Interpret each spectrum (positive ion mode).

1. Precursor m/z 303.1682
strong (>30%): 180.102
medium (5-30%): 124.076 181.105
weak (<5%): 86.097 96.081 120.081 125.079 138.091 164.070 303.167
Ion formula probably C17H23N2O3+. Retention 2.7 min.
Fragment ions: m/z 124.076 C7H10NO+ (C10H13NO2 lost); m/z 180.102 C10H14NO2+ (C7H9NO lost); m/z 303.167 C17H23N2O3+ (precursor)

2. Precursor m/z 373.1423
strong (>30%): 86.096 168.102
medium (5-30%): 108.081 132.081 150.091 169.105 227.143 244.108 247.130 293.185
Ranked ion formulas (unconfirmed): C16H25N2O6S+, score 0.10. Losses from the precursor: SO3 to 293.185. Fragments with one fitting formula: 132.081 C9H10N+, 108.081 C7H10N+, 86.096 C5H12N+. Retention 2.7 min.

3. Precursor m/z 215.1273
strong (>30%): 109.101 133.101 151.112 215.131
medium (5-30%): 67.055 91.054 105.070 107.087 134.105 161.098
Tentatively the lipid FA 11:2;O2 (C11H18O4, [M+H]+). Retention 2.8 min.
Fragment ions: m/z 67.055 C5H7+ (C6H12O4 lost); m/z 91.054 C7H7+ (C4H12O4 lost); m/z 105.070 C8H9+ (C3H10O4 lost); m/z 109.101 C8H13+ (C3H6O4 lost); m/z 133.101 C10H13+ (CH6O4 lost); m/z 151.112 C10H15O+ (CH2O2 + H2O lost)

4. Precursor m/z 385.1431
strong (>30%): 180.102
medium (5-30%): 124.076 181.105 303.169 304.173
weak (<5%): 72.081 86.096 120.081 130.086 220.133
Ranked ion formulas (unconfirmed): C17H25N2O6S+, score 0.33. Retention 2.8 min.

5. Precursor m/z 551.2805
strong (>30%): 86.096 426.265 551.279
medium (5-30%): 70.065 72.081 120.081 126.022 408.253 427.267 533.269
Losses from the precursor: H2O to 533.269. Fragments with one fitting formula: 120.081 C8H10N+, 86.096 C5H12N+, 72.081 C4H10N+, 70.065 C4H8N+. Retention 2.8 min.

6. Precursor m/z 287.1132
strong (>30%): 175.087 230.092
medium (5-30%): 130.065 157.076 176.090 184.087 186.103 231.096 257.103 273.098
Ion formula probably C14H15N4O3+. Retention 2.8 min.
Fragment ions: m/z 130.065 C9H8N+ (C5H7N3O3 lost); m/z 157.076 C10H9N2+ (C4H6N2O3 lost); m/z 175.087 C10H11N2O+ (C4H4N2O2 lost); m/z 184.087 C11H10N3+ (C3H5NO3 lost); m/z 186.103 C11H12N3+ (C3H3NO3 lost); m/z 230.092 C12H12N3O2+ (C2H3NO lost); m/z 257.103 C13H13N4O2+ (CH2O lost); m/z 273.098 C13H13N4O3+ (CH2 lost)

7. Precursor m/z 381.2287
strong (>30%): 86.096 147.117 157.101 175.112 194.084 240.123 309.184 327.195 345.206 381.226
Ranked ion formulas (unconfirmed): C22H29N4O2+, score 0.16. Losses from the precursor: 2 H2O to 345.206. Fragments with one fitting formula: 157.101 C12H13+, 147.117 C11H15+, 86.096 C5H12N+. Retention 2.8 min.

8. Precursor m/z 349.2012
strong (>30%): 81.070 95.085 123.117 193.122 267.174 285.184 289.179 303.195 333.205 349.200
Losses from the precursor: CH2O2 to 303.195, C2H4O2 to 289.179, CH2O2 + H2O to 285.184. Fragments with one fitting formula: 123.117 C9H15+, 95.085 C7H11+, 81.070 C6H9+. Retention 2.8 min.

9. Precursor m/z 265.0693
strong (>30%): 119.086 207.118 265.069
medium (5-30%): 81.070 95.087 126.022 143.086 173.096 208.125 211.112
Composition C12H10N4NaO2+; not identified further. This ion alone may not settle the call. Much of the strong signal is not assigned to this ion. Retention 2.8 min.

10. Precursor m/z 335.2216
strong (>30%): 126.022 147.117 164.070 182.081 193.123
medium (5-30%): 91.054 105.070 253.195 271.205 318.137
Losses from the precursor: CH2O2 + H2O to 271.205. Fragments with one fitting formula: 147.117 C11H15+, 105.070 C8H9+, 91.054 C7H7+. Retention 2.8 min.

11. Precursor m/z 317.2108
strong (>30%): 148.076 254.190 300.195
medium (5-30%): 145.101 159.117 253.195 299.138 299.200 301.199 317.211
Composition C20H29O3+; not identified further. Much of the strong signal is not assigned to this ion. Retention 2.8 min.

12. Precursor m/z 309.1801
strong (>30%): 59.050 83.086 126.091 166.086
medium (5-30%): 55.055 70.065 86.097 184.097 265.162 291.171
Ranked ion formulas (unconfirmed): C16H25N2O4+, score 0.89. If right, neutral C16H24N2O4, [M+H]+. Under C16H25N2O4+: main product ions: 291.171 C16H23N2O3+, 184.097 C9H14NO3+, 166.086 C9H12NO2+, 126.091 C7H12NO+, 86.097 C5H12N+, 83.086 C6H11+, 70.065 C4H8N+, 59.050 C3H7O+, 55.055 C4H7+. Losses from the precursor: H2O to 291.171. Retention 2.8 min.

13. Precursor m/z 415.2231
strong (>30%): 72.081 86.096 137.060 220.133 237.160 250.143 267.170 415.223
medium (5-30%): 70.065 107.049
C23H31N2O5+; most likely C23H30N2O5 as [M+H]+. No structure assigned. A better scan would help confirm this. Retention 2.9 min.
Fragment ions: m/z 70.065 C4H8N+; m/z 72.081 C4H10N+; m/z 86.096 C5H12N+; m/z 107.049 C7H7O+; m/z 137.060 C8H9O2+; m/z 220.133 C13H18NO2+ (C10H13NO3 lost); m/z 237.160 C13H21N2O2+ (C10H10O3 lost); m/z 250.143 C14H20NO3+ (C9H11NO2 lost); m/z 267.170 C14H23N2O3+ (C9H8O2 lost); m/z 415.223 C23H31N2O5+ (precursor)
Candidates for C23H30N2O5 [M+H]+, with the chance of each: COc1cc(CCC(=O)NCCCCNC(=O)CCc2ccc(O)cc2)ccc1O (in silico): 17%; not listed: 83%

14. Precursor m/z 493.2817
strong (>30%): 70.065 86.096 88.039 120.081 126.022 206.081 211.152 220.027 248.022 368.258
Fragments with one fitting formula: 120.081 C8H10N+, 88.039 C3H6NO2+, 86.096 C5H12N+, 70.065 C4H8N+. Retention 2.9 min.

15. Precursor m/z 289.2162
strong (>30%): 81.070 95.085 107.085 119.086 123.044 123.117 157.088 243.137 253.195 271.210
Losses from the precursor: 2 H2O to 253.195. Fragments with one fitting formula: 123.117 C9H15+, 119.086 C9H11+, 107.085 C8H11+, 95.085 C7H11+, 81.070 C6H9+. Retention 2.9 min.

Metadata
Source: Mus musculus
Instrument: Q-Exactive
Preparation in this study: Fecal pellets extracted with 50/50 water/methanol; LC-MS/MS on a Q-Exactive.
Latitude and longitude as deposited: 32.84 N, 117.26 W
Setting: On counter
Genotype: LDLR knockout
Material: feces
Treatment: room air control
Dose: 4 weeks
Time: collection 2
Medium: high-fat diet
Extract: 50/50 water/methanol
Cage: 12
Dataset: Mouse Fecal Metabolites
Accession: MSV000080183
